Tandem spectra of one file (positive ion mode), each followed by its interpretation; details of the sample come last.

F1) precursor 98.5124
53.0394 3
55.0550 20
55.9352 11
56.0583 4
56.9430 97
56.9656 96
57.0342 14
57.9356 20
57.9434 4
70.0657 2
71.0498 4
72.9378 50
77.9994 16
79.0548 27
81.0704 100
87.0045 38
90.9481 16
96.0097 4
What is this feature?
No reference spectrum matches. No confident formula. Retention 6.0 min.

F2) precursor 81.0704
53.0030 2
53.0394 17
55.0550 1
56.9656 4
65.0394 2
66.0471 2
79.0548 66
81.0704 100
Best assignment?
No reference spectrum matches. No confident formula. Mass differences fit C2H4 to 53.0394. Small ions: 79.0548 C6H7+. Retention 6.0 min.

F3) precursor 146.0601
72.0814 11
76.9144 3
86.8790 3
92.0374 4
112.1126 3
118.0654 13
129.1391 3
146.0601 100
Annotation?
Ion formula probably C9H8NO+. Retention 6.0 min.

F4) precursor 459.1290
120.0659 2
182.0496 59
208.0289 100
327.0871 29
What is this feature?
Likely CSc1nc(NC(=O)NC(C(=O)O)C(C)O)c2ncn(C3OC(CO)C(O)C3O)c2n1 (C16H22N6O8S, [M+H]+). Retention 6.0 min.
Structure candidates for C16H22N6O8S [M+H]+, most likely first: CSc1nc(NC(=O)NC(C(=O)O)C(C)O)c2ncn(C3OC(CO)C(O)C3O)c2n1 0.74; not listed 0.26

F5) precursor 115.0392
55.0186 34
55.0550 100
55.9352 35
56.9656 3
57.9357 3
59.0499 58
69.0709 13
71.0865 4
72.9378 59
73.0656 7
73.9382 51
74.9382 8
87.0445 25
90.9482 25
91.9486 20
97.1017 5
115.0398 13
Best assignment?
Ion formula probably C5H7O3+. Retention 6.0 min.
Annotated peaks: 115.0398 C5H7O3+ (precursor); 87.0445 C4H7O2+; 59.0499 C3H7O+; 55.0186 C3H3O+

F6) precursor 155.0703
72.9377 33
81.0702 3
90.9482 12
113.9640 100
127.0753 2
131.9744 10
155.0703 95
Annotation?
Ion formula C8H11O3+; adduct and structure open. Much of the strong signal is not assigned to this ion. Retention 6.0 min.

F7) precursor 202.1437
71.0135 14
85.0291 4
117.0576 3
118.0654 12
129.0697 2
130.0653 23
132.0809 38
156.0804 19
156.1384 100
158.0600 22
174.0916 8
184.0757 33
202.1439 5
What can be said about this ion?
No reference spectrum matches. No confident formula. Mass differences fit CH2O2 to 156.1384. Small ions: 156.1384 C9H18NO+, 71.0135 C3H3O2+. Retention 6.1 min.

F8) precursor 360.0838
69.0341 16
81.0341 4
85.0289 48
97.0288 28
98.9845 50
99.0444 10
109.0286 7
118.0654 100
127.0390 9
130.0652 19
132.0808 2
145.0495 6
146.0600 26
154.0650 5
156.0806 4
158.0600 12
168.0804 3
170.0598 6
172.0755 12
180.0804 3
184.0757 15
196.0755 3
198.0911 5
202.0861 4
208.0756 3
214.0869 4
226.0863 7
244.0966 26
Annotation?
[M+H]+ of C14H18NO8P; a weak lead is iglu#2, O=P(O)(O)OC1C(O)C(CO)OC(n2ccc3ccccc32)C1O or something close to it. Retention 6.1 min.
Annotated peaks: 202.0861 C12H12NO2+; 198.0911 C13H12NO+; 184.0757 C12H10NO+; 172.0755 C11H10NO+; 170.0598 C11H8NO+; 158.0600 C10H8NO+; 156.0806 C11H10N+; 154.0650 C11H8N+; 146.0600 C9H8NO+; 145.0495 C6H9O4+; 130.0652 C9H8N+; 127.0390 C6H7O3+; 118.0654 C8H8N+; 109.0286 C6H5O2+; 99.0444 C5H7O2+; 98.9845 H4O4P+; 97.0288 C5H5O2+; 85.0289 C4H5O2+; 69.0341 C4H5O+
Structure candidates for C14H18NO8P [M+H]+, most likely first: iglu#2, O=P(O)(O)OC1C(O)C(CO)OC(n2ccc3ccccc32)C1O 0.29; O=P(O)(O)OCC1OC(n2ccc3ccccc32)C(O)C(O)C1O (in silico) 0.03; not listed 0.68

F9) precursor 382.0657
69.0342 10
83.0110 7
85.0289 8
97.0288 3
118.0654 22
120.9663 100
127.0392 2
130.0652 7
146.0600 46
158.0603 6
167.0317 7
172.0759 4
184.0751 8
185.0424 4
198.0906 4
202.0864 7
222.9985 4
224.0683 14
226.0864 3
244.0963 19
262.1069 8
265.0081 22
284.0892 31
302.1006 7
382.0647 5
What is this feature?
Ion formula C14H18NNaO8P+; adduct and structure open. Another ion of the same compound would help confirm this. Retention 6.1 min.

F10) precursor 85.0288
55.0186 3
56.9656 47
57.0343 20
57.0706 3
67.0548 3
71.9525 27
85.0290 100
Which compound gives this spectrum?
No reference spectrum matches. No confident formula. Mass differences fit CO to 57.0343. Retention 6.1 min.

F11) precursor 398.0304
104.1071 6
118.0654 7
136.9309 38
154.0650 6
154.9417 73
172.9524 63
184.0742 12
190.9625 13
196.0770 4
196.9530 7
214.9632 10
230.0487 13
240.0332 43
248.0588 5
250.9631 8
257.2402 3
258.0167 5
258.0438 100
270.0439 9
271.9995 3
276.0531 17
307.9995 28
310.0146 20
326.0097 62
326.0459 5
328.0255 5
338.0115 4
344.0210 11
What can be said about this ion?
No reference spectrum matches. Tentative formulas, best first: C16H14Cl2N3O5+, score 0.33. Small ions: 118.0654 C8H8N+, 104.1071 C5H14NO+. Retention 6.1 min.

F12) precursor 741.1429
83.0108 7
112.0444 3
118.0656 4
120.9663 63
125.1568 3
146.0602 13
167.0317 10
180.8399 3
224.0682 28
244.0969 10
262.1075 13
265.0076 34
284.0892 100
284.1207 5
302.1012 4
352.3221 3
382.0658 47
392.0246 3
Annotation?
Ion C28H36N2NaO16P2+, likely [2M+Na]+ of C14H18NO8P; structure open. Another ion of the same compound would help confirm this. Retention 6.1 min.
Annotated peaks: 382.0658 C7H23NNaO11P2+; 262.1075 C14H16NO4+; 244.0969 C14H14NO3+; 167.0317 C6H8NaO4+; 146.0602 C9H8NO+; 118.0656 C8H8N+; 83.0108 C2H4NaO2+

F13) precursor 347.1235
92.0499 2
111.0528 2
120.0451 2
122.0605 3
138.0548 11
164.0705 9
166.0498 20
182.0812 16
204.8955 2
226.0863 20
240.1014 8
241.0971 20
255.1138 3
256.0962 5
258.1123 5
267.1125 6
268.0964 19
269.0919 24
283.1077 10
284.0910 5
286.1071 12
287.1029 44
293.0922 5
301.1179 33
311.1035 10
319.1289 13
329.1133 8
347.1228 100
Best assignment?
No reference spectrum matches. No confident formula. Mass differences fit CO to 319.1289, 2 H2O to 311.1035, C2H4O2 to 287.1029, CH2O2 + H2O to 283.1077. Small ions: 122.0605 C7H8NO+, 92.0499 C6H6N+. Retention 6.1 min.

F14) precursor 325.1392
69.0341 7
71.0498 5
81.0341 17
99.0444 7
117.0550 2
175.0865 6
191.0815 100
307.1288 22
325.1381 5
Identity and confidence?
Tentatively Quinoxalinedione + 2Methyl +, Cc1cc2[nH]c(=O)c(=O)n(CC(O)C(O)C(O)CO)c2cc1C (C15H20N2O6, [M+H]+). Retention 6.1 min.
Annotated peaks: 325.1381 C15H21N2O6+ (precursor); 191.0815 C10H11N2O2+; 175.0865 C10H11N2O+; 99.0444 C5H7O2+; 81.0341 C5H5O+; 71.0498 C4H7O+; 69.0341 C4H5O+
Structure candidates for C15H20N2O6 [M+H]+, most likely first: Quinoxalinedione + 2Methyl +, Cc1cc2[nH]c(=O)c(=O)n(CC(O)C(O)C(O)CO)c2cc1C 0.51; not listed 0.49

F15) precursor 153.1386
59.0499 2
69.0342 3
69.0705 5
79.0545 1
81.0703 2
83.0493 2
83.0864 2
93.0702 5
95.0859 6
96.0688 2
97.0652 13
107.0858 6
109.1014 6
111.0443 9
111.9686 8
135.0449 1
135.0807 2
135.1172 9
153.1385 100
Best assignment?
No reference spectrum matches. No confident formula. Small ions: 109.1014 C8H13+, 107.0858 C8H11+, 95.0859 C7H11+, 93.0702 C7H9+, 81.0703 C6H9+, 79.0545 C6H7+, 69.0705 C5H9+. Retention 6.2 min.

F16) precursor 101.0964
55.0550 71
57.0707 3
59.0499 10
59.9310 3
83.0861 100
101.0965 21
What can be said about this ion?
Ion C6H13O+, likely [M+H]+ of C6H12O; structure open. Retention 6.2 min.
Annotated peaks: 101.0965 C6H13O+ (precursor); 83.0861 C6H11+; 59.0499 C3H7O+; 55.0550 C4H7+

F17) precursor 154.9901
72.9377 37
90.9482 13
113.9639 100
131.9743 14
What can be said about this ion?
Reads as inorganic or metal-containing ion. Retention 6.2 min.

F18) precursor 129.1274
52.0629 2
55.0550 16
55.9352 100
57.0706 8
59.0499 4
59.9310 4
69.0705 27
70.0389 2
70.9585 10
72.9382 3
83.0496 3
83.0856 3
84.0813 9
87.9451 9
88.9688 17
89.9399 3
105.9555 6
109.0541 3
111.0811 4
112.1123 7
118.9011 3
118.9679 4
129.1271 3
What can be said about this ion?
Ion C8H17O+, likely [M+H]+ of C8H16O; structure open. Retention 6.2 min.

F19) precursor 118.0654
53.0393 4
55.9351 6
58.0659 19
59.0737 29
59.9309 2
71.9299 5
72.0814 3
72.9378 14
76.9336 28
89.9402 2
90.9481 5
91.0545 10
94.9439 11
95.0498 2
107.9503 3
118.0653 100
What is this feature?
Ion formula C8H8N+; adduct and structure open. Retention 6.2 min.

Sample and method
Species: Caenorhabditis elegans
Acquired on: Q Exactive HF
Genotype: wild type (N2)
Material: worm body (endo-metabolome)
Method: MS2 acquisition: top5
Data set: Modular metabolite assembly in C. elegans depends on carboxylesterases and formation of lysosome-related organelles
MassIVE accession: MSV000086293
